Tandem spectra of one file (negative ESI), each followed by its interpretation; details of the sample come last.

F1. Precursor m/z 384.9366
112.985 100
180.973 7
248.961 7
Reads as salt cluster ion (C6O6F9Na2-). Elutes at 46 s. Energy setting: 30.

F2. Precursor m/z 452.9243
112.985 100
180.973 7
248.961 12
Reads as inorganic or metal-containing ion. Elutes at 46 s. Energy setting: 30.

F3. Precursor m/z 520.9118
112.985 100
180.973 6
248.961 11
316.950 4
Reads as inorganic or metal-containing ion. Elutes at 46 s. Energy setting: 30.

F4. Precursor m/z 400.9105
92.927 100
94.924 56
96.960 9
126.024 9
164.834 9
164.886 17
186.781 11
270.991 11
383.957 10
Reads as inorganic or metal-containing ion. Elutes at 47 s. Energy setting: 30.

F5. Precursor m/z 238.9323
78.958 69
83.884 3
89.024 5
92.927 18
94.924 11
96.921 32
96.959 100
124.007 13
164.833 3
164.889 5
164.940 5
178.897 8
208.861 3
Reads as inorganic or metal-containing ion. Elutes at 48 s. Energy setting: 30.

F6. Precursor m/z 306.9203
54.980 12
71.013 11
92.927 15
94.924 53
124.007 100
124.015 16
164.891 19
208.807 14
Reads as inorganic or metal-containing ion. Elutes at 48 s. Energy setting: 30.

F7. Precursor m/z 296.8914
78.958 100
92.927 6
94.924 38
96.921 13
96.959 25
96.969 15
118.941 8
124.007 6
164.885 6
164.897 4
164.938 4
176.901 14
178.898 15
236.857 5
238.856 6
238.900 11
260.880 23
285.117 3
Reads as inorganic or metal-containing ion. Elutes at 48 s. Energy setting: 30.

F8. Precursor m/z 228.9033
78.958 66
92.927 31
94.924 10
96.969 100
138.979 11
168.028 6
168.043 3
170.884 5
Reads as inorganic or metal-containing ion. Elutes at 49 s. Energy setting: 30.

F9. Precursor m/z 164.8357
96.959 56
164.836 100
Reads as inorganic or metal-containing ion. A better scan would help confirm this. Elutes at 49 s. Energy setting: 30.

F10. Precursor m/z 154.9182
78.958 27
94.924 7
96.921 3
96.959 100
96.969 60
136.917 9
Reads as inorganic or metal-containing ion. The spectrum may be mixed. Elutes at 49 s. Energy setting: 30.

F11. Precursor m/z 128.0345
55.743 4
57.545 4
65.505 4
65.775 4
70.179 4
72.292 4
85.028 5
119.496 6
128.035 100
Composition C5H6NO3-; not identified further. Another ion of the same compound would help confirm this. Elutes at 49 s. Energy setting: 30.

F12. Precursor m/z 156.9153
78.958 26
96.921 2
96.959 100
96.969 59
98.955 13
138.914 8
Reads as inorganic or metal-containing ion. The spectrum may be mixed. Elutes at 49 s. Energy setting: 30.

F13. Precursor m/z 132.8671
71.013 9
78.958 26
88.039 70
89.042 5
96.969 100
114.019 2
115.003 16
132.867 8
Unknown. The spectrum may be mixed. Elutes at 50 s. Energy setting: 30.

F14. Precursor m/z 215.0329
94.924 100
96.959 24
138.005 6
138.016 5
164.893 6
Ion formula probably C5H12O7P-. Much of the strong signal is not assigned to this ion. Elutes at 50 s. Energy setting: 30.

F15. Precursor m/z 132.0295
71.013 18 C3H3O2- loss of CH3NO2
78.958 11
88.039 100 C3H6NO2- loss of CO2
96.969 42
114.019 4
115.003 24 C4H3O4- loss of NH3
132.029 24 C4H6NO4- precursor
[M-H]- of C4H7NO4; best candidate, uncertain: Aspartic acid, NC(CC(=O)O)C(=O)O. Elutes at 50 s. Energy setting: 30.
Candidates for C4H7NO4 [M-H]-, with the chance of each: 66% Aspartic acid, NC(CC(=O)O)C(=O)O; 34% none of these

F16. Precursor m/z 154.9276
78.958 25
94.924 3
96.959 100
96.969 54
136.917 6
Reads as inorganic or metal-containing ion. Elutes at 50 s. Energy setting: 30.

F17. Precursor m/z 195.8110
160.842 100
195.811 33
Reads as inorganic or metal-containing ion. Elutes at 50 s. Energy setting: 30.

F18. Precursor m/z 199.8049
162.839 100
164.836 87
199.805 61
Reads as inorganic or metal-containing ion. A better scan would help confirm this. Elutes at 51 s. Energy setting: 30.

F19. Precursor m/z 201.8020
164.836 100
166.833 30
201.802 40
Reads as inorganic or metal-containing ion. Elutes at 51 s. Energy setting: 30.

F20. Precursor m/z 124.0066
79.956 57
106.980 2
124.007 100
Reads as inorganic or metal-containing ion. Elutes at 51 s. Energy setting: 30.

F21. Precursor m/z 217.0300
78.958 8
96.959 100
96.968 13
Reads as inorganic or metal-containing ion. A better scan would help confirm this. The spectrum may be mixed. Elutes at 51 s. Energy setting: 30.

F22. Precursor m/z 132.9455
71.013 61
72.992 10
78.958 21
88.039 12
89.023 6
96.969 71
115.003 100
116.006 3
Reads as inorganic or metal-containing ion. A better scan would help confirm this. Elutes at 51 s. Energy setting: 30.

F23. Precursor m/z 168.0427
78.958 100 O3P- loss of C4H11NO
96.959 3
[M-H]- of C4H12NO4P; best candidate, uncertain: Demanyl phosphate, CN(C)CCOP(=O)(O)O. A better scan would help confirm this. Elutes at 52 s. Energy setting: 30.
Candidates for C4H12NO4P [M-H]-, with the chance of each: 61% Demanyl phosphate, CN(C)CCOP(=O)(O)O; 39% none of these

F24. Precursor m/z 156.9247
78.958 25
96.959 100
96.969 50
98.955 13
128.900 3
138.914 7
Reads as inorganic or metal-containing ion. Elutes at 52 s. Energy setting: 30.

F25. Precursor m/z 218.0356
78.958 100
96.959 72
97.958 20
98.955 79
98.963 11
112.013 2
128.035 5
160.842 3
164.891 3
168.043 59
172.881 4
Ion C5H14ClNO4P-, likely [M+Cl]- of C5H14NO4P; structure open. Elutes at 52 s. Energy setting: 30.

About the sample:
MS platform: Thermo Q Exactive Orbitrap
Method: negative mode, reversed phase
Run type: pooled QC
Run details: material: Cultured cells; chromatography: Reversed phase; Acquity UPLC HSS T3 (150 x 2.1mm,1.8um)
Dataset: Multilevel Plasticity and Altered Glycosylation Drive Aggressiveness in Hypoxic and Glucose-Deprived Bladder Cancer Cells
